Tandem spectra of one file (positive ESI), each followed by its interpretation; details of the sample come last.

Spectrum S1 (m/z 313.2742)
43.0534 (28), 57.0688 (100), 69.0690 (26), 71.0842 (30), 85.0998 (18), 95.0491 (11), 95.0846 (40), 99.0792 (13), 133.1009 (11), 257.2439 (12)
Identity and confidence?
Likely formula C19H36O3 ([M+H]+, ion C19H37O3+). Estimated probability 0.84. Retention time: 2.3 min.
Structure candidates for C19H36O3 [M+H]+, most likely first: Glycidyl Palmitate, CCCCCCCCCCCCCCCC(=O)OCC1CO1 (5%); 3-oxopropyl hexadecanoate, CCCCCCCCCCCCCCCC(=O)OCCC=O (4%); oxiran-2-ylmethyl 2-hexyldecanoate, CCCCCCCCC(CCCCCC)C(=O)OCC1CO1 (3%); not listed (88%)
Peaks: 43.0534 C3H7+; 57.0688 C4H9+; 69.0690 C5H9+; 71.0842 C5H11+; 85.0998 C6H13+; 95.0491 C6H7O+; 95.0846 C7H11+; 99.0792 C6H11O+; 133.1009 C10H13+

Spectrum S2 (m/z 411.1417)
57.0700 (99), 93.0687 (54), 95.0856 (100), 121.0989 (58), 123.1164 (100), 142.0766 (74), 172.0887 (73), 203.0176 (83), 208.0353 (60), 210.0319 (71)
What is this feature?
Tentative composition C21H24NaO7+. This scan alone may not settle the call. Estimated probability 0.82. Retention time: 2.3 min.
Peaks: 57.0700 C4H9+; 93.0687 C7H9+; 95.0856 C7H11+; 123.1164 C9H15+; 142.0766 C11H10+•; 172.0887 C12H12O+•; 203.0176 C7H7O7+; 208.0353 C10H8O5+•

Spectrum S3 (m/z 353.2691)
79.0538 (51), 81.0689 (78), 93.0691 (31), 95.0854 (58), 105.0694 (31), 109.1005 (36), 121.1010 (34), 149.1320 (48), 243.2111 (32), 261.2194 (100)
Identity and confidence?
Tentatively the lipid MG 18:3 (C21H36O4, [M+H]+). Estimated probability 0.56. Retention time: 2.4 min.
Peaks: 79.0538 C6H7+; 81.0689 C6H9+; 93.0691 C7H9+; 95.0854 C7H11+; 105.0694 C8H9+; 109.1005 C8H13+; 121.1010 C9H13+; 149.1320 C11H17+; 243.2111 C18H27+; 261.2194 C18H29O+ loss of C3H8O3

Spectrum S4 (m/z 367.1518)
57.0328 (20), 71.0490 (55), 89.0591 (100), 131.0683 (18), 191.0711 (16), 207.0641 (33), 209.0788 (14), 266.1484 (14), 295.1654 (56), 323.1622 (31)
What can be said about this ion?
Tentative composition C20H24NaO5+. This scan alone may not settle the call. Estimated probability 0.69. Retention time: 2.5 min.
Peaks: 57.0328 C3H5O+; 71.0490 C4H7O+; 207.0641 C11H11O4+; 266.1484 C15H22O4+•; 295.1654 C18H24NaO2+ loss of C2O3; 323.1622 C19H24NaO3+ loss of CO2

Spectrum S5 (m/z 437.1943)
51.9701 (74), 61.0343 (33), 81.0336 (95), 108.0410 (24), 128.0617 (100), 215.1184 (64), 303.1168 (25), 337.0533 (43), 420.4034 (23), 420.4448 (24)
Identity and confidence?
Tentative composition C24H30NaO6+. This scan alone may not settle the call. Much of the strong signal is not assigned to this ion. Retention time: 2.5 min.

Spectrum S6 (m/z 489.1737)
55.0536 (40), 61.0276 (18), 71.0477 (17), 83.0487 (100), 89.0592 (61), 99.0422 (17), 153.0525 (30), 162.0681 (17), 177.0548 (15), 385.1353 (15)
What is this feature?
Likely formula C23H30O10 ([M+Na]+, ion C23H30NaO10+). This scan alone may not settle the call. Estimated probability 0.91. Retention time: 2.5 min.
Structure candidates for C23H30O10 [M+Na]+, most likely first: CC=C(C)C(=O)OC(c1cc(OC)c2c(c1)OCO2)C(C)OC(=O)C(C)(O)C(C)OC(C)=O (38%); not listed (62%)
Peaks: 55.0536 C4H7+; 61.0276 C2H5O2+; 71.0477 C4H7O+; 83.0487 C5H7O+; 89.0592 C4H9O2+; 99.0422 C3H8NaO2+; 153.0525 C6H10NaO3+; 162.0681 C10H10O2+•; 177.0548 C10H9O3+

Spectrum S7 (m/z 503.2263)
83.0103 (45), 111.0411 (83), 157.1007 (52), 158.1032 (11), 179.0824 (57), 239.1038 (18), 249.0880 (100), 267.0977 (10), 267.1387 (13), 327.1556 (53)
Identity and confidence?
Tentative composition C25H36NaO9+. Another ion of the same compound would help confirm this. Estimated probability 0.53. Retention time: 2.5 min.
Peaks: 83.0103 C2H4NaO2+; 111.0411 C4H8NaO2+; 157.1007 C12H13+; 239.1038 C14H16NaO2+; 249.0880 C15H14NaO2+; 267.0977 C15H16NaO3+; 267.1387 C18H19O2+

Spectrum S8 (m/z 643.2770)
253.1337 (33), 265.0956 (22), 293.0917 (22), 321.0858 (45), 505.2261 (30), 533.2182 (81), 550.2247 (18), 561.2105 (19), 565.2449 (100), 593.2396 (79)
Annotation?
Likely formula C35H38N4O8 ([M+H]+, ion C35H39N4O8+). Class: Tetrapyrroles and derivatives. Estimated probability 0.77. Retention time: 2.5 min.
Peaks: 253.1337 C16H17N2O+; 265.0956 C16H13N2O2+; 293.0917 C17H13N2O3+; 321.0858 C18H13N2O4+; 505.2261 C24H33N4O8+; 550.2247 C30H34N2O8+•; 561.2105 C33H29N4O5+ loss of C2H10O3; 565.2449 C33H33N4O5+ loss of C2H6O3; 593.2396 C34H33N4O6+ loss of CH6O2

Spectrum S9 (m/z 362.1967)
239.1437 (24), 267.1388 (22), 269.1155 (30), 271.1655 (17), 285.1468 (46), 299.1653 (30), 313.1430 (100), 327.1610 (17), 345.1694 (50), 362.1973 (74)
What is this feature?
Reads as calcium adduct ion (CaC16H34O6+). Estimated probability 0.81. Retention time: 2.5 min.

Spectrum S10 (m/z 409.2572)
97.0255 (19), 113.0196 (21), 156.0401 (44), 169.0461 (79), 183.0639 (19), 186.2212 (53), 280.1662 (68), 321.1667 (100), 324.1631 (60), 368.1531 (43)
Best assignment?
No confident formula. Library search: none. Retention time: 2.5 min.

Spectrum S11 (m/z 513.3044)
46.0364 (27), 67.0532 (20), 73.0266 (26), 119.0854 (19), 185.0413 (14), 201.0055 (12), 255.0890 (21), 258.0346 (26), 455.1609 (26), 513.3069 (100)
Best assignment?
Small ions: 119.0854 C9H11+. No confident formula. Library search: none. Retention time: 2.5 min.

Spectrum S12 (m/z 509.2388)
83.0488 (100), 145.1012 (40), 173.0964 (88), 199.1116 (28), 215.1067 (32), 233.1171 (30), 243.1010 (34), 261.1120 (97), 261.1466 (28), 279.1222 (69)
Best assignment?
Tentatively Nortrilobolide, CC=C(C)C(=O)OC1CC2C(=C1C)C1OC(=O)C(C)(O)C1(O)C(OC(=O)CCC)CC2(C)OC(C)=O (C26H36O10, [M+H]+). Estimated probability 0.54. Retention time: 2.6 min.
Structure candidates for C26H36O10 [M+H]+, most likely first: Nortrilobolide, CC=C(C)C(=O)OC1CC2C(=C1C)C1OC(=O)C(C)(O)C1(O)C(OC(=O)CCC)CC2(C)OC(C)=O (54%); not listed (46%)
Peaks: 83.0488 C5H7O+; 145.1012 C11H13+; 173.0964 C12H13O+; 199.1116 C14H15O+; 215.1067 C14H15O2+; 233.1171 C14H17O3+; 243.1010 C15H15O3+; 261.1120 C15H17O4+; 261.1466 C16H21O3+; 279.1222 C15H19O5+

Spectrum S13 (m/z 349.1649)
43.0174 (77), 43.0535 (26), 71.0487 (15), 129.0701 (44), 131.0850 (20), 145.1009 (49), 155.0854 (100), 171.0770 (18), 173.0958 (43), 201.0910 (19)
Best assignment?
Ion formula C19H25O6+; adduct and structure open. This scan alone may not settle the call. Estimated probability 0.96. Retention time: 2.6 min.
Peaks: 43.0174 C2H3O+; 43.0535 C3H7+; 71.0487 C4H7O+; 129.0701 C10H9+; 131.0850 C10H11+; 145.1009 C11H13+; 155.0854 C12H11+; 173.0958 C12H13O+; 201.0910 C13H13O2+

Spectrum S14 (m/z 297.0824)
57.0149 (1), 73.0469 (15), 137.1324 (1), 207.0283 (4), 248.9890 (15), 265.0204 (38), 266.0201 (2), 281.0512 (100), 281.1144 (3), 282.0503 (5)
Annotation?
Reads as siloxane background ion. Estimated probability 0.95. Retention time: 2.6 min.

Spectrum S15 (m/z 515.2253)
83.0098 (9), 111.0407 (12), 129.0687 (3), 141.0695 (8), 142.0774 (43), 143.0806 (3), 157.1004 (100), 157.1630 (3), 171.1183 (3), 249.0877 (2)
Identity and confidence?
Likely formula C26H36O9 ([M+Na]+, ion C26H36NaO9+). Another ion of the same compound would help confirm this. Estimated probability 0.75. Retention time: 2.7 min.
Peaks: 83.0098 C2H4NaO2+; 111.0407 C4H8NaO2+; 141.0695 C11H9+; 142.0774 C11H10+•; 157.1004 C12H13+

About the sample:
Sample origin: Thapsia garganica
Preparation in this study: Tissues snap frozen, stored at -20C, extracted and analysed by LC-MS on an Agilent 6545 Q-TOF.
Study: Thapsia Chemical Defense
